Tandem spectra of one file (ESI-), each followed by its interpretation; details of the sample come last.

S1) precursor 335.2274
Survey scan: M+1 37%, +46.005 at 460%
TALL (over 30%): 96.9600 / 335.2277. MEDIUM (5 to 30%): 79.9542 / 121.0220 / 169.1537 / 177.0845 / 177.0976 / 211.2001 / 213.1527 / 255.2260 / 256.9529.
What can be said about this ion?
Tentative composition C17H35O4S-. Another ion of the same compound would help confirm this. Retention 0.4 min.

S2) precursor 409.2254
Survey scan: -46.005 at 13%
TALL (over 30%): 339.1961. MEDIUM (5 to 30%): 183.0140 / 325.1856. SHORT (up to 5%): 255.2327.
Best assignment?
Ion formula C19H37O7S-; adduct and structure open. This scan alone may not settle the call. Much of the strong signal is not assigned to this ion. Retention 0.4 min.

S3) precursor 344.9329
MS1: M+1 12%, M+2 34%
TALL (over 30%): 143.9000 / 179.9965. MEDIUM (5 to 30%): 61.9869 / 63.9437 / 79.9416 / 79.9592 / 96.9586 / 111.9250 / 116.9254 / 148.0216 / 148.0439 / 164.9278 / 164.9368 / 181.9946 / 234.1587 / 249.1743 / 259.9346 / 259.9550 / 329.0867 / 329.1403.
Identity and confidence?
Likely inorganic or metal-containing ion. Retention 0.4 min.

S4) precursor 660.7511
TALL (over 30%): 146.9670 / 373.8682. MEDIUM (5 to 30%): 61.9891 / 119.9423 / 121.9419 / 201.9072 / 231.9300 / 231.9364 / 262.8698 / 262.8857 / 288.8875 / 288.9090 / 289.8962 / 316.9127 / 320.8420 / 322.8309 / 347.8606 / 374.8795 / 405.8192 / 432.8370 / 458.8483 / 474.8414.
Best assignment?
Likely inorganic or metal-containing ion. Retention 0.3 min.

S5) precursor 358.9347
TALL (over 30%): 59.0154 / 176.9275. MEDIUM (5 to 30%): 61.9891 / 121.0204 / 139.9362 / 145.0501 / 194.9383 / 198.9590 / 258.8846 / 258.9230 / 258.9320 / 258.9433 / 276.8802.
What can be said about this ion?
Likely inorganic or metal-containing ion. Retention 0.1 min.

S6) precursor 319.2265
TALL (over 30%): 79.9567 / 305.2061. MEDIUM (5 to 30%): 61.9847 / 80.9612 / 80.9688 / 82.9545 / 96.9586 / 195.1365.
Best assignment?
Tentative composition C18H32NaO3-. Another ion of the same compound would help confirm this. Retention 0.5 min.

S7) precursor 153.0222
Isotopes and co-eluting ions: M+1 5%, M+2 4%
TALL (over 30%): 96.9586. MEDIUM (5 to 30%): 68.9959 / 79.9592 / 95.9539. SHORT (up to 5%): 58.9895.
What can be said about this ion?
C4H9O4S-; most likely C4H10O4S as [M-H]-. No structure assigned. Much of the strong signal is not assigned to this ion. Retention 0.5 min.

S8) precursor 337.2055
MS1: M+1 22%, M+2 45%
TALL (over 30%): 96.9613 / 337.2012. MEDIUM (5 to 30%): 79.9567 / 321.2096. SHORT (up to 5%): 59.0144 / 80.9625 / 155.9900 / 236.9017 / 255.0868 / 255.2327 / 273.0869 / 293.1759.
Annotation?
Formula candidates: C16H33O5S-, score 0.09. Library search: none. Retention 0.4 min.

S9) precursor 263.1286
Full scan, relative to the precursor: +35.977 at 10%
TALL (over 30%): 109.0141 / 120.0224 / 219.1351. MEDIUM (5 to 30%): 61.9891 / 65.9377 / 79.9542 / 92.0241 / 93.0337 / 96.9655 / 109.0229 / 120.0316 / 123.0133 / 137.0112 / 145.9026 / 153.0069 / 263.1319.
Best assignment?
Tentative composition C15H19O4-. Retention 0.4 min.

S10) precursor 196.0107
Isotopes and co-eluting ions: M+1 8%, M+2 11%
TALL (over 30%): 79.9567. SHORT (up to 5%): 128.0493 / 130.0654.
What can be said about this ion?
C5H10NO3S2-; most likely C5H11NO3S2 as [M-H]-. No structure assigned. This scan alone may not settle the call. Retention 0.5 min.
Possible structures for C5H11NO3S2 [M-H]- (probability): CCN(CC)C(=S)S(=O)(=O)O (in silico) (12%); other (88%)

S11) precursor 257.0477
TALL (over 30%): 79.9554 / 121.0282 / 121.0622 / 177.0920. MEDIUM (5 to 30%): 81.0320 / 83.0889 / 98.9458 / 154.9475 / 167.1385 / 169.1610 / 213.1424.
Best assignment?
Ion formula C11H13O5S-; adduct and structure open. This scan alone may not settle the call. Retention 0.4 min.

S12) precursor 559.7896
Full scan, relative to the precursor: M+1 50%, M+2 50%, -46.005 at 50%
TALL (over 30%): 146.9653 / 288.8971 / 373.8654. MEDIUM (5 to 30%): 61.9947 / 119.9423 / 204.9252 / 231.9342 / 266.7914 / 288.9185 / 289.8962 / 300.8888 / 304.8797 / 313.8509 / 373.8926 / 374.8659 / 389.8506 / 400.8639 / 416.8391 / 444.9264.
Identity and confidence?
Likely inorganic or metal-containing ion. Retention 0.2 min.

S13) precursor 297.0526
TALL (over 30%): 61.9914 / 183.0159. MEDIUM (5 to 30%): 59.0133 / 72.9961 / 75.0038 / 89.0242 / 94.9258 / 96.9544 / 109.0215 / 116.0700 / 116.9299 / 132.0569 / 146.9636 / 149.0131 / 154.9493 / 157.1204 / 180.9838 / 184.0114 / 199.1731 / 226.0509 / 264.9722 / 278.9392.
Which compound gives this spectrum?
Small ions: 89.0242 C3H5O3-, 59.0133 C2H3O2-. Often a marker: 89.0242 (lactate); isomers are possible. No confident formula. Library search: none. The spectrum may be mixed. Retention 0.2 min.

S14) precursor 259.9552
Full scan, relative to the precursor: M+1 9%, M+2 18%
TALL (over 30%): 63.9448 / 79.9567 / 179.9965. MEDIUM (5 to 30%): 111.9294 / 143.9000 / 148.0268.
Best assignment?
Likely inorganic or metal-containing ion. Retention 0.4 min.

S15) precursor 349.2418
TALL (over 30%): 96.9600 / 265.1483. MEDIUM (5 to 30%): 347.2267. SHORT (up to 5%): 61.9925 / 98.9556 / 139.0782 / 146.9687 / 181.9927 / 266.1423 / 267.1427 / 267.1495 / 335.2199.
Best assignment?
Formula candidates: C18H37O4S-, score 0.63. Top candidate: [M-H]- of C18H38O4S. If C18H37O4S-: fragment formulas: 265.1483 C12H25O4S-, 96.9600 HO4S-. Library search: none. Retention 0.4 min.

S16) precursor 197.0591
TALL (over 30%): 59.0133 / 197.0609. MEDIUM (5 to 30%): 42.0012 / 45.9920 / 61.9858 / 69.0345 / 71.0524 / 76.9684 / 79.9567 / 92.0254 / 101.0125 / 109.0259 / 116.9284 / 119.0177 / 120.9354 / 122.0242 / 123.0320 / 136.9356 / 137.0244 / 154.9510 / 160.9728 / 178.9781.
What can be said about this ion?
Tentative composition C13H9O2-. Much of the strong signal is not assigned to this ion. The spectrum may be mixed. Retention 0.1 min.

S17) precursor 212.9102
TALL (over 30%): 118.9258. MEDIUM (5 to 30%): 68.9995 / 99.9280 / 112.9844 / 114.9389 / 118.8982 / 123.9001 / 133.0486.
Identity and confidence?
Likely inorganic or metal-containing ion. Retention 0.5 min.

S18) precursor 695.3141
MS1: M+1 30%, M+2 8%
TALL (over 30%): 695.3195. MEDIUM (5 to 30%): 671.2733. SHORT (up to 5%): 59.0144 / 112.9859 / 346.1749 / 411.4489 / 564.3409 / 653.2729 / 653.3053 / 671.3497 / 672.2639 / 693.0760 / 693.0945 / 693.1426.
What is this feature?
Mass differences fit C2H2O to 653.3053. Small ions: 59.0144 C2H3O2-. No confident formula. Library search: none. Retention 0.5 min.

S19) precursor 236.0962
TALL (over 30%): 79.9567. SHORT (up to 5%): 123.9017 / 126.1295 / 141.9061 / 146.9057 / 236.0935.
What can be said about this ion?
Formula candidates: C9H18NO4S-, score 0.45. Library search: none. Retention 0.5 min.

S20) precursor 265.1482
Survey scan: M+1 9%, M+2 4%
TALL (over 30%): 96.9600 [HO4S- loss of C12H24]. MEDIUM (5 to 30%): 265.1506 [precursor].
Identity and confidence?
Dodecyl sulfate, CCCCCCCCCCCCOS(=O)(=O)O or a close isomer (C12H26O4S, [M-H]-). Retention 0.4 min.
Possible structures for C12H26O4S [M-H]- (probability): Dodecyl sulfate, CCCCCCCCCCCCOS(=O)(=O)O (91%); other (9%)

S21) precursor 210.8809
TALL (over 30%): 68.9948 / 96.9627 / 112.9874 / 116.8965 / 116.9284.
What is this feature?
Likely inorganic or metal-containing ion. The spectrum may be mixed. Retention 0.5 min.

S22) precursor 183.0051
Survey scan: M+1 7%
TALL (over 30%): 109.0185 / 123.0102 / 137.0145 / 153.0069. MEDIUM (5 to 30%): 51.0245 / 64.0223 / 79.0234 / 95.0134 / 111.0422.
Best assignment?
Ion formula C6H3N2O5-; adduct and structure open. Much of the strong signal is not assigned to this ion. Retention 0.4 min.

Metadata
Source: Homo sapiens
MS platform: ABI Sciex 6600 TripleTOF
Material: Cultured cells
Genotype: wild type
Strain: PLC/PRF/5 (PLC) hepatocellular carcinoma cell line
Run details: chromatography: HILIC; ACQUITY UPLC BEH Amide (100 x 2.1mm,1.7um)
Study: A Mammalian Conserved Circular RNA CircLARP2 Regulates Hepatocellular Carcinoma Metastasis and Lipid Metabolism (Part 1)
